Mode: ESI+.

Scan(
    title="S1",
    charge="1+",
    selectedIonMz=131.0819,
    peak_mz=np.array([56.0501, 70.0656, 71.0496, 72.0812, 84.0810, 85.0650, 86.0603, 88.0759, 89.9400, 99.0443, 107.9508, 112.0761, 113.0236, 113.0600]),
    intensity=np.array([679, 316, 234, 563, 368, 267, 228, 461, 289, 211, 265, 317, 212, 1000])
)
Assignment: Likely formula C5H10N2O2 ([M+H]+, ion C5H11N2O2+). RT = 0.6 min

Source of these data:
Organism: Homo sapiens
Mass spectrometer: Q Exactive
Preparation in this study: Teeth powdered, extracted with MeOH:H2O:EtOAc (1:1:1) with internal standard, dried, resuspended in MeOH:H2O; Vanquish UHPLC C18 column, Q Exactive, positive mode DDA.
Sample: material: tooth crown (enamel and dentin); treatment: hydrogen peroxide bleaching; method: C18 LC-MS/MS positive mode DDA, Q Exactive
Title: phase 3 300 human teeth samples
Keywords: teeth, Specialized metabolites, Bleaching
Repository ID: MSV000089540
